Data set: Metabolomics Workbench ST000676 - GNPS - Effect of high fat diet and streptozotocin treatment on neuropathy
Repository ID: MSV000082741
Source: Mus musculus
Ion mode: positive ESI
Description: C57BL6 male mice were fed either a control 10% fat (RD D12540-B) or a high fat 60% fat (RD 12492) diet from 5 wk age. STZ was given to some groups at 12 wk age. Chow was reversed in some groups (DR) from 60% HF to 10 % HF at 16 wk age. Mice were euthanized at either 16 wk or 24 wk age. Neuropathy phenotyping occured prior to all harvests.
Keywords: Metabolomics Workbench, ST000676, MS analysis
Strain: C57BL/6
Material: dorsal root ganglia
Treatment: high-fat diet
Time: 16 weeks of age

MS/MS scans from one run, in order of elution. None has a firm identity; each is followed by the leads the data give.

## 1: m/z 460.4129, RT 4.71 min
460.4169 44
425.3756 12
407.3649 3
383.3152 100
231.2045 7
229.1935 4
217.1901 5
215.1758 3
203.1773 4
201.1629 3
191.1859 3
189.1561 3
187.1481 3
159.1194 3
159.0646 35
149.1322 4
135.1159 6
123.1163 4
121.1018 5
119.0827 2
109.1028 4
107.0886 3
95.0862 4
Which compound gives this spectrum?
Mass differences fit H2O + NH3 to 425.3756. Ion formula probably C30H54NO2+. A better scan would help confirm this.

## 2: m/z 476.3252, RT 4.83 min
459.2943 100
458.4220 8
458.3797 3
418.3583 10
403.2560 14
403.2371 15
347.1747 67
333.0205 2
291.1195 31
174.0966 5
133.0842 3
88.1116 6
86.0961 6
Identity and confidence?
Low-mass fragments fit 88.1116 C5H14N+, 86.0961 C5H12N+. No formula scored well. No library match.

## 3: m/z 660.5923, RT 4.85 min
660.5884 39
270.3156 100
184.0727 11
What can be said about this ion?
Tentative formulas, best first: C42H78NO4+ 0.71. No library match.

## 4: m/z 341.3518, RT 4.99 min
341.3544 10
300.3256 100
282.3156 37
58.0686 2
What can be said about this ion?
Peaks explained: 300.3256 C19H42NO+, 282.3156 C19H40N+. Ion formula probably C21H45N2O+.

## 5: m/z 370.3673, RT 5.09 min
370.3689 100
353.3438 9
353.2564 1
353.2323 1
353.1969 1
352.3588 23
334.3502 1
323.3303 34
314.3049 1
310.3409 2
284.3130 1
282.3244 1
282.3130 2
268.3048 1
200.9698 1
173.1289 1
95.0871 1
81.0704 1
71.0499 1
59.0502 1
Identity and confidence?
C23H48NO2+; most likely C23H47NO2 as [M+H]+. No structure assigned. A better scan would help confirm this.

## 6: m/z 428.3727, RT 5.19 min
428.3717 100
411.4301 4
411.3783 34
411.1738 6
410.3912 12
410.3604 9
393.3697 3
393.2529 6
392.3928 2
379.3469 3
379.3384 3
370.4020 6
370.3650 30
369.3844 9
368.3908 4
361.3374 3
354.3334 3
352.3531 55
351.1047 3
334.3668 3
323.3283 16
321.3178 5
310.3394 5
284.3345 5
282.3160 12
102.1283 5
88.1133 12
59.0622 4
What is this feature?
Mass differences fit H2O to 410.3604, C6H10O4 to 282.3160. Main product ions: 370.3650 C23H48NO2+, 323.3283 C22H43O+. Ion formula probably C25H50NO4+.

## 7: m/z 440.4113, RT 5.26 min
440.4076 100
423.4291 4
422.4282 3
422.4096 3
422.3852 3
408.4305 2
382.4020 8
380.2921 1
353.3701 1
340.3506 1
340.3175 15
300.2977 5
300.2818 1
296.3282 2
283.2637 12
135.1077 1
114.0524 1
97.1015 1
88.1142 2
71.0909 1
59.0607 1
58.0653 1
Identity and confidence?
Ion formula probably C27H54NO3+. A better scan would help confirm this.

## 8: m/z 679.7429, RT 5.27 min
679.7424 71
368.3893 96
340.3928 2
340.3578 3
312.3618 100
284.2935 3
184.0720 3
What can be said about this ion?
Tentative formulas, best first: C45H95N2O+ 0.59. Top candidate: [M+H]+ of C45H94N2O. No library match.

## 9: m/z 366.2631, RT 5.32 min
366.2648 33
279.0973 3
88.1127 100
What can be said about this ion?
Ion formula probably C21H36NO4+. A better scan would help confirm this.

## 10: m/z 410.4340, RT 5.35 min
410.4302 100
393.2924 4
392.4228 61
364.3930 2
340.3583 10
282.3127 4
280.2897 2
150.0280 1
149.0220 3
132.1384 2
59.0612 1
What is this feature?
Mass differences fit H2O to 392.4228. Tentative formulas, best first: C27H56NO+ 0.96. Top candidate: [M+H]+ of C27H55NO. If C27H56NO+: fragments: 392.4228 C27H54N+, 340.3583 C22H46NO+. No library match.

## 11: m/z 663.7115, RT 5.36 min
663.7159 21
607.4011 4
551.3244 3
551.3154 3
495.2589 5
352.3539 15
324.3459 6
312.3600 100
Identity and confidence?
Ion formula probably C44H91N2O+.

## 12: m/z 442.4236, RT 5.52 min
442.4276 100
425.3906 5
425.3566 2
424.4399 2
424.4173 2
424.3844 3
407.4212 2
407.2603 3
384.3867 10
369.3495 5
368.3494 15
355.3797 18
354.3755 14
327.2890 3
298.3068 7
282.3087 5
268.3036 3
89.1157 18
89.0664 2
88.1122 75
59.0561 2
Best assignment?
Ion formula probably C27H56NO3+. A better scan would help confirm this.

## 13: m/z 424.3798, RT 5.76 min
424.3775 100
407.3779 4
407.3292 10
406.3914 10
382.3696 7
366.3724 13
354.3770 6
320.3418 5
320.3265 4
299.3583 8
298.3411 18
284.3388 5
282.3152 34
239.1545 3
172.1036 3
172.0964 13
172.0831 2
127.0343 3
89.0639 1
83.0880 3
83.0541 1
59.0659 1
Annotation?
Mass differences fit C2H2O to 382.3696. Ion formula probably C26H50NO3+. A better scan would help confirm this.

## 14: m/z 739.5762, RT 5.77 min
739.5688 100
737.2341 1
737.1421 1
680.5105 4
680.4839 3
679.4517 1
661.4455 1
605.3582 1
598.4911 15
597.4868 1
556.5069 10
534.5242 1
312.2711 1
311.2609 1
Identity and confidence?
Ion formula probably C40H81N2NaO6P+. A better scan would help confirm this.

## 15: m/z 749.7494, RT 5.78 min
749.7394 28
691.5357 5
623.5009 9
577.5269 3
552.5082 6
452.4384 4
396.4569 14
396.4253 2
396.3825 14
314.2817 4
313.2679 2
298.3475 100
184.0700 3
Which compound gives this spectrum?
Tentative formulas, best first: C48H97N2O3+ 0.35. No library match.

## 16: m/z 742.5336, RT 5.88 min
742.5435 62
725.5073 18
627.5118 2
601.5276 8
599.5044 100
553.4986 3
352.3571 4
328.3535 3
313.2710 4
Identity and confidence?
Mass differences fit NH3 to 725.5073. No formula scored well. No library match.

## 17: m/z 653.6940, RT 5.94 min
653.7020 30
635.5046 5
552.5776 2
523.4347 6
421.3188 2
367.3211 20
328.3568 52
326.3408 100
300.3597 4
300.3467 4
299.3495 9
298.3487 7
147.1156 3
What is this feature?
Tentative formulas, best first: C42H89N2O2+ 0.17. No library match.

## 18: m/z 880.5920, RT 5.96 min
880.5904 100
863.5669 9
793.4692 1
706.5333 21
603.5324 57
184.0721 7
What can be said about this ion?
Mass differences fit NH3 to 863.5669. The ion is C45H87NO13P+. Likely class: Glycerophospholipids. A better scan would help confirm this.

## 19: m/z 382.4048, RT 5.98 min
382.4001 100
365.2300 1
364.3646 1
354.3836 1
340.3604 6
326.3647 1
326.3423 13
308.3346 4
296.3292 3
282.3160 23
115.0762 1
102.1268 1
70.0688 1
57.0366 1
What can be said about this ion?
Mass differences fit C4H8 to 326.3423. Tentative formulas, best first: C25H52NO+ 0.77. Top candidate: [M+H]+ of C25H51NO. If C25H52NO+: assigned ions: 326.3423 C21H44NO+, 296.3292 C20H42N+, 282.3160 C19H40N+. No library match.
